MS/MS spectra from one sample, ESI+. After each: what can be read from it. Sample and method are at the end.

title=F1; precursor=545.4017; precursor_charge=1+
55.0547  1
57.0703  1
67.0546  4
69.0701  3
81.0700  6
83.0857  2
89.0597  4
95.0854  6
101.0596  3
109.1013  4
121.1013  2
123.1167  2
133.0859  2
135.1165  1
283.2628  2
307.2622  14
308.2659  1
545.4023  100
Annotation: Best ion formula, uncertain: C28H58NaO8+. Class: Organooxygen compounds. Another ion of the same compound would help confirm this. Confidence 0.90. It comes off at 7.6 min.

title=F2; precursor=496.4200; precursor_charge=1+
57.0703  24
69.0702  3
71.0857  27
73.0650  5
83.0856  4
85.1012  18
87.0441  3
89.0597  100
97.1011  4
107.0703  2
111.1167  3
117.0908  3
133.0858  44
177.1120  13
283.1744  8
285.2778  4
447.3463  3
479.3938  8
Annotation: Tentatively 3,6,9,12,15,18-Hexaoxadotriacontan-1-ol, CCCCCCCCCCCCCCOCCOCCOCCOCCOCCOCCO or a related isomer (C26H54O7, [M+NH4]+). Class: Organooxygen compounds. Confidence 0.58. It comes off at 7.6 min.
Candidates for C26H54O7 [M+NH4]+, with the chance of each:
- 3,6,9,12,15,18-Hexaoxadotriacontan-1-ol, CCCCCCCCCCCCCCOCCOCCOCCOCCOCCOCCO, p=0.58
- none of these, p=0.42

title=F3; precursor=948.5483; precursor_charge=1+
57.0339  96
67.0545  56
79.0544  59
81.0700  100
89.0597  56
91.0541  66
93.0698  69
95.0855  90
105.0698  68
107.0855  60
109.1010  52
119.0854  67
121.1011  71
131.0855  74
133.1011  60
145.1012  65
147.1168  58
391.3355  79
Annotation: C47H82NO18+; most likely C47H78O18 as [M+NH4]+. No structure assigned. Confidence 0.81. It comes off at 7.6 min.

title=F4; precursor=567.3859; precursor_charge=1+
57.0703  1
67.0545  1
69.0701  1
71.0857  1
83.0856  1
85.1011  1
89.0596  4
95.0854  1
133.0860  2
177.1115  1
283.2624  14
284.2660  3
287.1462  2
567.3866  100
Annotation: Tentatively CCCCCC=CCC=CCCCCCCCC(=O)OCCOCCOCCOCCOCCOCCO or a related isomer (C30H56O8, [M+Na]+). Class: Fatty Acyls. Another ion of the same compound would help confirm this. Confidence 0.59. It comes off at 7.6 min.

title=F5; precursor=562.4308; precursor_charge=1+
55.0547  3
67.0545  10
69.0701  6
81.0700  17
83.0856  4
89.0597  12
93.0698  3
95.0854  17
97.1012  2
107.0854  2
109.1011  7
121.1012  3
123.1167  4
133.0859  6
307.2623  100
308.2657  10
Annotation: Tentatively CCCCCC=CCC=CCCCCCCCC(=O)OCCOCCOCCOCCOCCOCCO or a related isomer (C30H56O8, [M+NH4]+). Class: Fatty Acyls. Confidence 0.63. It comes off at 7.6 min.
Candidates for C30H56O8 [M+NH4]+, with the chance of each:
- CCCCCC=CCC=CCCCCCCCC(=O)OCCOCCOCCOCCOCCOCCO, p=0.63
- none of these, p=0.37

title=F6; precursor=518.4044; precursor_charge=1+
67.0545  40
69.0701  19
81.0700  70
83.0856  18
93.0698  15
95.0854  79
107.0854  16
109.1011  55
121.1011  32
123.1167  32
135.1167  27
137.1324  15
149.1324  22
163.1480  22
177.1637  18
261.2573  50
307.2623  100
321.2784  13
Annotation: C28H56NO7+; most likely C28H52O7 as [M+NH4]+. No structure assigned. Class: Fatty Acyls. This scan alone may not settle the call. Confidence 0.90. It comes off at 7.7 min.

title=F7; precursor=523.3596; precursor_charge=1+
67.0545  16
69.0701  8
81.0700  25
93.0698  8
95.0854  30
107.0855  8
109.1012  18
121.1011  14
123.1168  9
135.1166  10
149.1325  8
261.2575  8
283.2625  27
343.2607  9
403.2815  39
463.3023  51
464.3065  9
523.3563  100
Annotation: Tentative formulas, best first: C28H52NaO7+ (93% of fragment height). By mass alone: 135.1166 C10H15+, 123.1168 C9H15+, 121.1011 C9H13+, 109.1012 C8H13+, 95.0854 C7H11+, 93.0698 C7H9+, 81.0700 C6H9+, 67.0545 C5H7+. It comes off at 7.7 min.

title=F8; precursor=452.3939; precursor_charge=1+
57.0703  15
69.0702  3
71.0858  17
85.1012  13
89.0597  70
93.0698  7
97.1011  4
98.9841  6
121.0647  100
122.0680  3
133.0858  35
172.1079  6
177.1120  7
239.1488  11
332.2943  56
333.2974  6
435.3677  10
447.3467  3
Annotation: C24H54NO6+; most likely C24H50O6 as [M+NH4]+. No structure assigned. Class: Organooxygen compounds. Confidence 0.74. It comes off at 7.7 min.
Candidates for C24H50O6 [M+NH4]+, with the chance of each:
- CCCCCCCCCCCCCCOCCOCCOCCOCCOCCO, p=0.39
- CCCCCCCCCCOCCOCCOCCOCCOCCOCCCC, p=0.08
- CCCCCCCOCCOCCOCCOCCOCCOCCCCCCC, p=0.04
- CCCCCCCCOCCOCCOCCOCCOCCOCCCCCC, p=0.04
- none of these, p=0.45

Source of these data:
Species: Homo sapiens
MS platform: Q Exactive
Study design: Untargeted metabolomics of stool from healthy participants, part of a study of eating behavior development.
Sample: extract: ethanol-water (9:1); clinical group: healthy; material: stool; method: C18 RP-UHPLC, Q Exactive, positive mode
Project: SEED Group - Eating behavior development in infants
Tags: Metabolomics
